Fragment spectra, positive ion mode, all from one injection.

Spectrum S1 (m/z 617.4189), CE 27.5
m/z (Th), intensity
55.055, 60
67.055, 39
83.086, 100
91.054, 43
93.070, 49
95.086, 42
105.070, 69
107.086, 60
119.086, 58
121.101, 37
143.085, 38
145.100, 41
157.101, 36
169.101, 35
Likely formula C40H56O5 ([M+H]+, ion C40H57O5+).
Peak assignments: 55.055 C4H7+ | 67.055 C5H7+ | 83.086 C6H11+ | 91.054 C7H7+ | 93.070 C7H9+ | 95.086 C7H11+ | 105.070 C8H9+ | 107.086 C8H11+ | 119.086 C9H11+ | 121.101 C9H13+ | 143.085 C11H11+ | 157.101 C12H13+ | 169.101 C13H13+

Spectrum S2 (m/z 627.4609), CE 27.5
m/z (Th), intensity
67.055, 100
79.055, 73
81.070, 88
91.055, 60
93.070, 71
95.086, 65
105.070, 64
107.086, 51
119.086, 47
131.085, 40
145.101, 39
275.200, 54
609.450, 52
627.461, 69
Ion formula probably C39H63O6+.
Peak assignments: 67.055 C5H7+ | 79.055 C6H7+ | 81.070 C6H9+ | 91.055 C7H7+ | 93.070 C7H9+ | 95.086 C7H11+ | 105.070 C8H9+ | 107.086 C8H11+ | 119.086 C9H11+ | 131.085 C10H11+ | 145.101 C11H13+ | 275.200 C18H27O2+ | 609.450 C39H61O5+ loss of H2O | 627.461 precursor

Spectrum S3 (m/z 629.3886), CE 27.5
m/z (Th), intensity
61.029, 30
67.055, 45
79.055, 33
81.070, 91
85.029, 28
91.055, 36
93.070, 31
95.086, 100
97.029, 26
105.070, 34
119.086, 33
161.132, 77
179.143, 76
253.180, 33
Ion formula probably C33H57O11+.
Peak assignments: 61.029 C2H5O2+ | 67.055 C5H7+ | 79.055 C6H7+ | 81.070 C6H9+ | 85.029 C4H5O2+ | 91.055 C7H7+ | 93.070 C7H9+ | 95.086 C7H11+ | 97.029 C5H5O2+ | 105.070 C8H9+ | 119.086 C9H11+ | 161.132 C12H17+ | 179.143 C12H19O+ | 253.180 C15H25O3+

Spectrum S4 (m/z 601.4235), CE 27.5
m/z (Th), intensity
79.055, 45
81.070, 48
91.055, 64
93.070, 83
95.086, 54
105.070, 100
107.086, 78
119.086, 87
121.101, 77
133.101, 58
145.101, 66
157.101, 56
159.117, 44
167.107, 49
Formula candidates: C40H57O4+ (96% of fragment height); C33H62O7P+ (96% of fragment height). Top candidate: [M+H]+ of C40H56O4. If C40H57O4+: fragment formulas: 167.107 C10H15O2+, 159.117 C12H15+, 157.101 C12H13+, 145.101 C11H13+, 133.101 C10H13+, 121.101 C9H13+, 119.086 C9H11+, 107.086 C8H11+, 105.070 C8H9+, 95.086 C7H11+, 93.070 C7H9+, 91.055 C7H7+, 81.070 C6H9+, 79.055 C6H7+. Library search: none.

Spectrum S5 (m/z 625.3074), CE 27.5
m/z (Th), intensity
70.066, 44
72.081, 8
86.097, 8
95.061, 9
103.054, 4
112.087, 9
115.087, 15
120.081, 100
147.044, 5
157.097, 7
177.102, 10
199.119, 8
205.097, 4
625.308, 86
Fragments with one fitting formula: 157.097 C7H13N2O2+, 120.081 C8H10N+, 115.087 C5H11N2O+, 112.087 C5H10N3+, 95.061 C5H7N2+, 86.097 C5H12N+, 72.081 C4H10N+. Possible markers: 120.081 (phenylalanine immonium). Formula: undetermined. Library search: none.

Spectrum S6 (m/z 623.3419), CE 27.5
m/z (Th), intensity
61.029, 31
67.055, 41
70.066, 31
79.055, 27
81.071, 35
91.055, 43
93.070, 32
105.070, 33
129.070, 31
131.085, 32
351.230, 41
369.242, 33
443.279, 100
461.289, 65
Mass differences fit C6H10O5 to 461.289, C6H12O6 to 443.279. Fragments with one fitting formula: 131.085 C10H11+, 129.070 C10H9+, 105.070 C8H9+, 93.070 C7H9+, 91.055 C7H7+, 81.071 C6H9+. Possible markers: 91.055 (benzyl or tropylium). Formula: undetermined. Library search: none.

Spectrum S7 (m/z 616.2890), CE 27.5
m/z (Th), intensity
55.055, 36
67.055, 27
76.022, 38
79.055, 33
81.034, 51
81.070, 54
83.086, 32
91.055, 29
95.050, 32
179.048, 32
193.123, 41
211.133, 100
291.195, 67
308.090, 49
Fragments with one fitting formula: 95.050 C6H7O+, 91.055 C7H7+, 83.086 C6H11+, 81.070 C6H9+, 81.034 C5H5O+, 79.055 C6H7+. Possible markers: 91.055 (benzyl or tropylium). Formula candidates: C36H42NO8+ (81% of fragment height). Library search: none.

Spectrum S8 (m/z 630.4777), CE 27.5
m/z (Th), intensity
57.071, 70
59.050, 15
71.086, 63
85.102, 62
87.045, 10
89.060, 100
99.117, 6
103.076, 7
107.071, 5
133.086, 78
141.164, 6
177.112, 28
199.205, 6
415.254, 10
Tentatively CCCCCCCCCCCOCCOCCOCCOCCOCCOCCOCCOCCOCCOCCO or a related isomer (C31H64O11, [M+NH4]+). Class: Organooxygen compounds.
Possible structures for C31H64O11 [M+NH4]+ (probability): CCCCCCCCCCCOCCOCCOCCOCCOCCOCCOCCOCCOCCOCCO (0.59) | none of these (0.41)
Peak assignments: 57.071 C4H9+ | 59.050 C3H7O+ | 71.086 C5H11+ | 85.102 C6H13+ | 87.045 C4H7O2+ | 89.060 C4H9O2+ | 99.117 C7H15+ | 103.076 C5H11O2+ | 107.071 C4H11O3+ | 133.086 C6H13O3+ | 141.164 C10H21+ | 177.112 C8H17O4+ | 199.205 C13H27O+ | 415.254 C18H39O10+

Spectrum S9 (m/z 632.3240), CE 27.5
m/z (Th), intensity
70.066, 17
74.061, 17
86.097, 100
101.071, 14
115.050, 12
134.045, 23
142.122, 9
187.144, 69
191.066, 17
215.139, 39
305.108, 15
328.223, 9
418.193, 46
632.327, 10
Fragments with one fitting formula: 142.122 C8H16NO+, 115.050 C4H7N2O2+, 101.071 C4H9N2O+, 86.097 C5H12N+, 74.061 C3H8NO+. Possible markers: 86.097 (leucine or isoleucine immonium). Formula candidates: C26H46N7O11+ (89% of fragment height). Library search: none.

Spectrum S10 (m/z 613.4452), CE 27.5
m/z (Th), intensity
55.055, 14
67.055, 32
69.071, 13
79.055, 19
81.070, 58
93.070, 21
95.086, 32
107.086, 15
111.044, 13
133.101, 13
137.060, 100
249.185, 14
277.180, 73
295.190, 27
Ion formula probably C38H61O6+.
Peak assignments: 55.055 C4H7+ | 67.055 C5H7+ | 69.071 C5H9+ | 79.055 C6H7+ | 81.070 C6H9+ | 93.070 C7H9+ | 95.086 C7H11+ | 107.086 C8H11+ | 111.044 C6H7O2+ | 133.101 C10H13+ | 137.060 C8H9O2+ | 249.185 C16H25O2+ | 277.180 C17H25O3+ | 295.190 C17H27O4+

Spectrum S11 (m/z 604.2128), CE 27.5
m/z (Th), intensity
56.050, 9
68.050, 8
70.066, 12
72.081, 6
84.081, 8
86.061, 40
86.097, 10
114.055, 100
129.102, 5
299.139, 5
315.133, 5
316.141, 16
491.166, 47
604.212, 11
Fragments with one fitting formula: 114.055 C5H8NO2+, 86.097 C5H12N+, 86.061 C4H8NO+, 84.081 C5H10N+, 68.050 C4H6N+. Formula candidates: C28H34N3O12+ (77% of fragment height). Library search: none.

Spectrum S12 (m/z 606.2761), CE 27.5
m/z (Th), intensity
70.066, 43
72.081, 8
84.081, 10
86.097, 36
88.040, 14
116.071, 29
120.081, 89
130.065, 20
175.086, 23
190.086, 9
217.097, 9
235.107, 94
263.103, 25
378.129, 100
Likely formula C28H39N5O10 ([M+H]+, ion C28H40N5O10+).
Possible structures for C28H39N5O10 [M+H]+ (probability): CCC(C)C(NC(=O)C(Cc1ccccc1)NC(=O)C(CC(=O)O)NC(=O)C(N)CC(=O)O)C(=O)N1CCCC1C(=O)O (in silico) (0.06) | CC(C)CC(NC(=O)C(CC(=O)O)NC(=O)C(N)Cc1ccccc1)C(=O)NC(CC(=O)O)C(=O)N1CCCC1C(=O)O (in silico) (0.05) | none of these (0.89)
Peak assignments: 70.066 C4H8N+ | 72.081 C4H10N+ | 84.081 C5H10N+ | 86.097 C5H12N+ | 88.040 C3H6NO2+ | 116.071 C5H10NO2+ | 120.081 C8H10N+ | 130.065 C9H8N+ | 175.086 C10H11N2O+ | 190.086 C11H12NO2+ | 217.097 C12H13N2O2+ | 235.107 C12H15N2O3+ | 263.103 C13H15N2O4+ | 378.129 C17H20N3O7+

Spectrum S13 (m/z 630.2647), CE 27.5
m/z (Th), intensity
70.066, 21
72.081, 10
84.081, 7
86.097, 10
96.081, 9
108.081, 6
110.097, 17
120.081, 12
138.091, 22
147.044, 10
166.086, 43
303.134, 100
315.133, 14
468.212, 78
Mass differences fit C6H10O5 to 468.212. Fragments with one fitting formula: 138.091 C8H12NO+, 120.081 C8H10N+, 110.097 C7H12N+, 108.081 C7H10N+, 96.081 C6H10N+, 86.097 C5H12N+, 84.081 C5H10N+, 72.081 C4H10N+. Formula candidates: C31H40N3O11+ (94% of fragment height). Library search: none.

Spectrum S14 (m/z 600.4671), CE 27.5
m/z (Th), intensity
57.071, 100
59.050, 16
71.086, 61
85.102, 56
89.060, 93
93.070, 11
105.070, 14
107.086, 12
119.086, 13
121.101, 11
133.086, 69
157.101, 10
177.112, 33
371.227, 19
Likely Polidocanol, CCCCCCCCCCCCOCCOCCOCCOCCOCCOCCOCCOCCOCCO or a close isomer (C30H62O10, [M+NH4]+). Class: Organooxygen compounds.
Possible structures for C30H62O10 [M+NH4]+ (probability): Polidocanol, CCCCCCCCCCCCOCCOCCOCCOCCOCCOCCOCCOCCOCCO (0.86) | none of these (0.14)
Peak assignments: 57.071 C4H9+ | 59.050 C3H7O+ | 71.086 C5H11+ | 85.102 C6H13+ | 89.060 C4H9O2+ | 93.070 C7H9+ | 105.070 C8H9+ | 107.086 C8H11+ | 119.086 C9H11+ | 121.101 C9H13+ | 133.086 C6H13O3+ | 157.101 C12H13+ | 177.112 C8H17O4+ | 371.227 C16H35O9+

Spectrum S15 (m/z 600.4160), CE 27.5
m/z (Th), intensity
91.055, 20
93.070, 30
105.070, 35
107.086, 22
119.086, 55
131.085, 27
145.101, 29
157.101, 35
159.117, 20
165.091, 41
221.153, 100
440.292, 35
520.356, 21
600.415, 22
Fragments with one fitting formula: 159.117 C12H15+, 157.101 C12H13+, 145.101 C11H13+, 131.085 C10H11+, 119.086 C9H11+, 107.086 C8H11+, 105.070 C8H9+, 93.070 C7H9+, 91.055 C7H7+. Possible markers: 91.055 (benzyl or tropylium). Formula candidates: C36H59NO4P+ (100% of fragment height). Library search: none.

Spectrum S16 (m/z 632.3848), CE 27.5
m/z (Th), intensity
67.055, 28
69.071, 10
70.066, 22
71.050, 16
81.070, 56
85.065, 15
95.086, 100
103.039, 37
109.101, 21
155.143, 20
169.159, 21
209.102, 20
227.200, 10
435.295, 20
Formula candidates: C28H58NO14+ (77% of fragment height). If C28H58NO14+: assigned ions: 435.295 C22H43O8+, 227.200 C14H27O2+, 209.102 C8H17O6+, 169.159 C11H21O+, 155.143 C10H19O+, 109.101 C8H13+, 103.039 C4H7O3+, 95.086 C7H11+, 85.065 C5H9O+, 81.070 C6H9+, 71.050 C4H7O+, 69.071 C5H9+, 67.055 C5H7+. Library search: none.

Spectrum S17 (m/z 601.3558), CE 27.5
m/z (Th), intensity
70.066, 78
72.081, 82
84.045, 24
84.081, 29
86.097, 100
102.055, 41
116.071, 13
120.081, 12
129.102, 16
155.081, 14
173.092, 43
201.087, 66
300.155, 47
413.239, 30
Fragments with one fitting formula: 173.092 C7H13N2O3+, 155.081 C7H11N2O2+, 129.102 C6H13N2O+, 120.081 C8H10N+, 116.071 C5H10NO2+, 102.055 C4H8NO2+, 86.097 C5H12N+, 84.081 C5H10N+, 84.045 C4H6NO+, 72.081 C4H10N+. Possible markers: 86.097 (leucine or isoleucine immonium), 84.081 (lysine or pipecolate immonium), 84.045 (glutamate or glutamine fragment). Formula: undetermined. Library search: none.

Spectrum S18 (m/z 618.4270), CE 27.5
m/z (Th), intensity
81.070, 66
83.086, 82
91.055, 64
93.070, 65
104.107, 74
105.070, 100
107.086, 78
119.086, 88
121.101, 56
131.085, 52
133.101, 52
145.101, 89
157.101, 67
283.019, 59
Fragments with one fitting formula: 157.101 C12H13+, 145.101 C11H13+, 133.101 C10H13+, 131.085 C10H11+, 121.101 C9H13+, 119.086 C9H11+, 107.086 C8H11+, 105.070 C8H9+, 104.107 C5H14NO+, 93.070 C7H9+, 91.055 C7H7+, 83.086 C6H11+, 81.070 C6H9+. Possible markers: 104.107 (choline), 91.055 (benzyl or tropylium). Formula candidates: C36H61NO5P+ (96% of fragment height). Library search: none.

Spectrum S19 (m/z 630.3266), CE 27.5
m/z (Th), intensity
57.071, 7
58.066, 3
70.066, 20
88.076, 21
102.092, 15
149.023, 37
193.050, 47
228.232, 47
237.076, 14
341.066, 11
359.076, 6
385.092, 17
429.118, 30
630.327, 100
Formula candidates: C34H48NO10+ (83% of fragment height). If C34H48NO10+: peaks explained: 429.118 C22H21O9+, 385.092 C20H17O8+, 359.076 C18H15O8+, 341.066 C18H13O7+, 237.076 C12H13O5+, 228.232 C14H30NO+, 193.050 C10H9O4+, 149.023 C8H5O3+, 57.071 C4H9+. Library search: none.

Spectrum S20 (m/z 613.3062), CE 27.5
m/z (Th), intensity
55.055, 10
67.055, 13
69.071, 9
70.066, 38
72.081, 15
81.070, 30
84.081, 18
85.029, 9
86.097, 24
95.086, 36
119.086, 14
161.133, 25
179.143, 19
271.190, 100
Fragments with one fitting formula: 161.133 C12H17+, 119.086 C9H11+, 95.086 C7H11+, 86.097 C5H12N+, 85.029 C4H5O2+, 84.081 C5H10N+, 81.070 C6H9+, 72.081 C4H10N+. Possible markers: 86.097 (leucine or isoleucine immonium), 84.081 (lysine or pipecolate immonium). Formula: undetermined. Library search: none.

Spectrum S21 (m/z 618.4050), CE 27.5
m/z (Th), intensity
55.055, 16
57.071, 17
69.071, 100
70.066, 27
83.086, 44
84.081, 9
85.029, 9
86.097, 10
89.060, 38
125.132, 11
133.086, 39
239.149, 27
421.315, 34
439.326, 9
Fragments with one fitting formula: 133.086 C6H13O3+, 125.132 C9H17+, 89.060 C4H9O2+, 86.097 C5H12N+, 85.029 C4H5O2+, 84.081 C5H10N+, 83.086 C6H11+. Possible markers: 133.086 (polyethylene glycol unit), 89.060 (polyethylene glycol unit). Formula: undetermined. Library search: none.

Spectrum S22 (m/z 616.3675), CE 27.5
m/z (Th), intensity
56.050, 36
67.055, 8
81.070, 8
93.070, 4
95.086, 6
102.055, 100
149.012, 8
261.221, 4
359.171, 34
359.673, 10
Fragments with one fitting formula: 102.055 C4H8NO2+, 95.086 C7H11+, 81.070 C6H9+. Formula: undetermined. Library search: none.

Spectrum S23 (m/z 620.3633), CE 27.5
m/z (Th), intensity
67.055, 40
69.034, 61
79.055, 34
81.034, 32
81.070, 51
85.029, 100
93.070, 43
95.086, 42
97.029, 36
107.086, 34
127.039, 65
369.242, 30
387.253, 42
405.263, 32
Tentatively CCC=CCC=CCC=CCCCCCCCC(=O)OCC1OC(CO)(OC2OC(CO)C(O)C(O)C2O)C(O)C1O or a related isomer (C30H50O12, [M+NH4]+).
Possible structures for C30H50O12 [M+NH4]+ (probability): CCC=CCC=CCC=CCCCCCCCC(=O)OCC1OC(CO)(OC2OC(CO)C(O)C(O)C2O)C(O)C1O (0.07) | CCC=CCC=CCC=CCCCCCCCC(=O)OCC1OC(OC2(CO)OC(CO)C(O)C2O)C(O)C(O)C1O (0.07) | CCC=CCC=CCC=CCCCCCCCC(=O)OCC1(OC2OC(CO)C(O)C(O)C2O)OC(CO)C(O)C1O (0.07) | none of these (0.79)
Peak assignments: 67.055 C5H7+ | 69.034 C4H5O+ | 79.055 C6H7+ | 81.034 C5H5O+ | 81.070 C6H9+ | 85.029 C4H5O2+ | 93.070 C7H9+ | 95.086 C7H11+ | 97.029 C5H5O2+ | 107.086 C8H11+ | 127.039 C6H7O3+

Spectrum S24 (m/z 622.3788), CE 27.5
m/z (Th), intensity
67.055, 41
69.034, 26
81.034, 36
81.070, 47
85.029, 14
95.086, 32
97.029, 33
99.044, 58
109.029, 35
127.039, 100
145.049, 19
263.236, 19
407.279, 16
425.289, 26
Tentatively CCCCCC=CCC=CCCCCCCCC(=O)OCC1OC(OC2OC(CO)C(O)C(O)C2O)C(O)C(O)C1O or a related isomer (C30H52O12, [M+NH4]+).
Possible structures for C30H52O12 [M+NH4]+ (probability): CCCCCC=CCC=CCCCCCCCC(=O)OCC1(OC2OC(CO)C(O)C(O)C2O)OC(CO)C(O)C1O (0.06) | CCCCCC=CCC=CCCCCCCCC(=O)OCC1OC(OC2(CO)OC(CO)C(O)C2O)C(O)C(O)C1O (0.06) | CCCCCC=CCC=CCCCCCCCC(=O)OCC1OC(CO)(OC2OC(CO)C(O)C(O)C2O)C(O)C1O (0.03) | CCCCCC=CCC=CCCCCCCCC(=O)OCC1OC(OC2OC(CO)C(O)C(O)C2O)C(O)C(O)C1O (0.03) | none of these (0.82)
Peak assignments: 67.055 C5H7+ | 69.034 C4H5O+ | 81.034 C5H5O+ | 81.070 C6H9+ | 85.029 C4H5O2+ | 95.086 C7H11+ | 97.029 C5H5O2+ | 99.044 C5H7O2+ | 109.029 C6H5O2+ | 127.039 C6H7O3+ | 145.049 C6H9O4+ | 263.236 C18H31O+ | 425.289 C24H41O6+

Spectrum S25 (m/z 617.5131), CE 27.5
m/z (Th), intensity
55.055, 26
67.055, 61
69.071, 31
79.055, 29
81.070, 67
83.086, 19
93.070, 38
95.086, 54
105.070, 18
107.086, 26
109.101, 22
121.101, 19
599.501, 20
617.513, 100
Ion formula probably C39H69O5+.
Peak assignments: 55.055 C4H7+ | 67.055 C5H7+ | 69.071 C5H9+ | 79.055 C6H7+ | 81.070 C6H9+ | 83.086 C6H11+ | 93.070 C7H9+ | 95.086 C7H11+ | 105.070 C8H9+ | 107.086 C8H11+ | 109.101 C8H13+ | 121.101 C9H13+ | 617.513 precursor

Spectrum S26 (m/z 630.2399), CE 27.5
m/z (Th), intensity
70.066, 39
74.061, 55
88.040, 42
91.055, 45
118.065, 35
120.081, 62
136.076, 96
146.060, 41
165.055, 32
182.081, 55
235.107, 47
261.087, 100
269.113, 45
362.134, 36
Fragments with one fitting formula: 136.076 C8H10NO+, 120.081 C8H10N+, 118.065 C8H8N+, 91.055 C7H7+, 88.040 C3H6NO2+, 74.061 C3H8NO+. Possible markers: 136.076 (tyrosine immonium), 120.081 (phenylalanine immonium), 91.055 (benzyl or tropylium). Formula: undetermined. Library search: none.

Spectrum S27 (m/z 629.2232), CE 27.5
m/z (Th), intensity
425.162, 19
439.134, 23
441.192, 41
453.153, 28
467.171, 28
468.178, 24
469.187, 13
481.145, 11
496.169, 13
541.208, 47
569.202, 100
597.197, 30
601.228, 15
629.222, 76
Ion formula probably C33H33N4O9+.
Peak assignments: 425.162 C25H21N4O3+ | 439.134 C31H19O3+ | 453.153 C23H23N3O7+• | 541.208 C30H29N4O6+ loss of C3H4O3 | 569.202 C31H29N4O7+ loss of C2H4O2 | 597.197 C32H29N4O8+ loss of CH4O | 601.228 C32H33N4O8+ loss of CO | 629.222 precursor

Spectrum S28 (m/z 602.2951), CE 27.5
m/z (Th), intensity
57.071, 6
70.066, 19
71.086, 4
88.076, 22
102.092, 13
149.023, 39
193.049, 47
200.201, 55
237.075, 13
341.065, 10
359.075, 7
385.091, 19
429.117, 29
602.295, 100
Fragments with one fitting formula: 102.092 C5H12NO+, 88.076 C4H10NO+, 70.066 C4H8N+. Possible markers: 70.066 (proline immonium). Formula: undetermined. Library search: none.

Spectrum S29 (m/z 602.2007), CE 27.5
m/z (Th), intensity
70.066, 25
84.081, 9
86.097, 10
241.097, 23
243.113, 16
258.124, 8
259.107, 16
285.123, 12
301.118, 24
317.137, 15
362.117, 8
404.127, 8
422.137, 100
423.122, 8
Mass differences fit C6H12O6 to 422.137. Fragments with one fitting formula: 86.097 C5H12N+, 84.081 C5H10N+. Formula: undetermined. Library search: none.

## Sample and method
Source given for the study: Polygonatum cyrtonema
Mass spectrometer: Q Exactive
Project: Reference metabolome of Polygonatum cyrtonema, several tissues, redundant spectra removed
